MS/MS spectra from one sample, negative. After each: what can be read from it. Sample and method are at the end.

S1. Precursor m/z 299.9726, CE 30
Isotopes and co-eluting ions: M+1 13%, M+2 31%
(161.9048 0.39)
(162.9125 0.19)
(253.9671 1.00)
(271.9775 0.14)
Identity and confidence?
Likely inorganic or metal-containing ion. Estimated probability 0.80. Elutes at 105 s.

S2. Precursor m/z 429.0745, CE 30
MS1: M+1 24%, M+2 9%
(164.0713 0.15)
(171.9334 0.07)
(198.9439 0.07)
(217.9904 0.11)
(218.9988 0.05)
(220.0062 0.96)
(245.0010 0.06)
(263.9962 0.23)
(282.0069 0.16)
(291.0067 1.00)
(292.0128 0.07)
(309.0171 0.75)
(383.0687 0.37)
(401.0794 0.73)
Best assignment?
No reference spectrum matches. No formula scored well. Precursor loses CO to 401.0794, CH2O2 to 383.0687. Elutes at 105 s.

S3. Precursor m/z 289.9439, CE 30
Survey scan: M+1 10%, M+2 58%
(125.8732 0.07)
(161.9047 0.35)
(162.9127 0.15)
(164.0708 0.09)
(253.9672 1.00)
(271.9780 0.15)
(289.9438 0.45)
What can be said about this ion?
Likely inorganic or metal-containing ion. Estimated probability 0.80. Elutes at 105 s.

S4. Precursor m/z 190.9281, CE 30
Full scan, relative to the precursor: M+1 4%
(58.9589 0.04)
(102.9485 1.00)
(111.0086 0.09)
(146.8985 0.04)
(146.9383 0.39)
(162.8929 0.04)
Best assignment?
Likely inorganic or metal-containing ion. Estimated probability 0.80. Elutes at 105 s.

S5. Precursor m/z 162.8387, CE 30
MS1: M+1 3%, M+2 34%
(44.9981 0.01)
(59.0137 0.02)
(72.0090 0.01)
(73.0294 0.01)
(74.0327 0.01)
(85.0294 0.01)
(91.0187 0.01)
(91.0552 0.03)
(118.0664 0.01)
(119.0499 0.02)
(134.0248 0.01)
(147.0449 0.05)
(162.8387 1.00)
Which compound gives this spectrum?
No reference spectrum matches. No formula scored well. Elutes at 106 s.

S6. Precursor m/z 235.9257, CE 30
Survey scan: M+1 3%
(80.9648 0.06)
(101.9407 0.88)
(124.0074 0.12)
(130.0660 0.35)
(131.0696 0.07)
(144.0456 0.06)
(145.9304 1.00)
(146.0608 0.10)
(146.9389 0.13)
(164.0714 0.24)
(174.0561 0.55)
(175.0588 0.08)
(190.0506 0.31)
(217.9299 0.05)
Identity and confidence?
Likely metal adduct ion. Estimated probability 0.50. Elutes at 106 s.

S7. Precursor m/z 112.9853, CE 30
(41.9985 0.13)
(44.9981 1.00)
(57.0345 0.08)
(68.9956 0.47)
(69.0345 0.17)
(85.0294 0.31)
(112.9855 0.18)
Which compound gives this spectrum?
Likely formula C2HF3O2 ([M-H]-, ion C2F3O2-). Much of the strong signal is not assigned to this ion. Elutes at 106 s.

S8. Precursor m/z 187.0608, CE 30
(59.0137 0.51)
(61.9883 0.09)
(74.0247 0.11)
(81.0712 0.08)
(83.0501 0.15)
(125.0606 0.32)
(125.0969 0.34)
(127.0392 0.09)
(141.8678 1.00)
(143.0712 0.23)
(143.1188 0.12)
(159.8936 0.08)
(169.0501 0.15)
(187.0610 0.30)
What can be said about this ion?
Likely formula C8H12O5 ([M-H]-, ion C8H11O5-). The spectrum may be mixed. Elutes at 107 s.

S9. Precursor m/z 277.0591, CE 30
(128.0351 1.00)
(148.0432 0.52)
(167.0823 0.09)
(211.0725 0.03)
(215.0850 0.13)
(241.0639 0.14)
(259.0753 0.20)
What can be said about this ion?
[M+Cl]- of C10H14N2O5, probably Thymidine, Cc1cn(C2CC(O)C(CO)O2)c(=O)[nH]c1=O. Estimated probability 0.87. The spectrum may be mixed. Elutes at 108 s.
Annotated peaks: 128.0351 = C5H6NO3- | 167.0823 = C8H11N2O2-
Structure candidates for C10H14N2O5 [M+Cl]-, most likely first: Thymidine, Cc1cn(C2CC(O)C(CO)O2)c(=O)[nH]c1=O, p=0.87 | other, p=0.13

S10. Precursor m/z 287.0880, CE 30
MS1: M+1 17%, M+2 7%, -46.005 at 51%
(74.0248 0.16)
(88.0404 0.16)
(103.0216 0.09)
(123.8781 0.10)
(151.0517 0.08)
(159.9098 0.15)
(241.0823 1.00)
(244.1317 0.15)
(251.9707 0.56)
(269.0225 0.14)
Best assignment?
Ion formula probably C11H15N2O7-. Estimated probability 0.75. Elutes at 108 s.
Annotated peaks: 74.0248 = C2H4NO2- | 88.0404 = C3H6NO2- | 151.0517 = C7H7N2O2- | 241.0823 = C10H13N2O5-

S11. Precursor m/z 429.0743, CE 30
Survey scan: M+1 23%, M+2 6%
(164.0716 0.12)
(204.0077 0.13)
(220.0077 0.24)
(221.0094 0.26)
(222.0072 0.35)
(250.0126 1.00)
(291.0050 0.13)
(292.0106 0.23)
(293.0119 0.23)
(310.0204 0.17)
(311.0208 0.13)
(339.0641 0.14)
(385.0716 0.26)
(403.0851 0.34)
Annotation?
Likely metal adduct ion. Estimated probability 0.55. Elutes at 108 s.

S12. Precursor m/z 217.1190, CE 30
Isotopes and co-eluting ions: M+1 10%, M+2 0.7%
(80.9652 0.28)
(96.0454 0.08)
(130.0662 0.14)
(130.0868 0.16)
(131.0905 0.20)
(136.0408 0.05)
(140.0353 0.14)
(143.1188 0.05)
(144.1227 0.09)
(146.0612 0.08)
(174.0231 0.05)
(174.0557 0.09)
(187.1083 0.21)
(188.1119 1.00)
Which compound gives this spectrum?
Likely formula C9H18N2O4 ([M-H]-, ion C9H17N2O4-). Much of the strong signal is not assigned to this ion. Elutes at 108 s.

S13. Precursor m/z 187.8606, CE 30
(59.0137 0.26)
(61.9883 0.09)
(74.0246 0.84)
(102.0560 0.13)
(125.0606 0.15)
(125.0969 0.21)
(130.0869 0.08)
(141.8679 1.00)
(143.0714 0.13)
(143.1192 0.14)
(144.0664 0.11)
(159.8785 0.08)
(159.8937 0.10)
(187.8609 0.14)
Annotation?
Likely inorganic or metal-containing ion. This scan alone may not settle the call. Estimated probability 0.78. The spectrum may be mixed. Elutes at 108 s.

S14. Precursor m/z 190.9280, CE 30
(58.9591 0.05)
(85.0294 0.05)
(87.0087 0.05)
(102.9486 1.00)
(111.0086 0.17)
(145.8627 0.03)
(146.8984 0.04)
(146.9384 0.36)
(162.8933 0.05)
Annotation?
Likely inorganic or metal-containing ion. Estimated probability 0.80. Elutes at 109 s.

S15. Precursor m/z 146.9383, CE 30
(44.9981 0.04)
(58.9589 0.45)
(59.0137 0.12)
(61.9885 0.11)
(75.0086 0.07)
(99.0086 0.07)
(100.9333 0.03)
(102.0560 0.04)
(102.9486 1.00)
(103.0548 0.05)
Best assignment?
Likely iron adduct ion: FeC2H3O4-. Estimated probability 0.97. Elutes at 110 s.

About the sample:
Organism or sample type: Mus musculus
Instrument: Thermo Orbitrap Exploris 120
Sample metadata: dose: 24 mg/kg; time: 8 weeks; material: ileal contents; extract: 80% methanol-water; strain: C57BL/6J; treatment: sodium fluoride (gavage)
Project: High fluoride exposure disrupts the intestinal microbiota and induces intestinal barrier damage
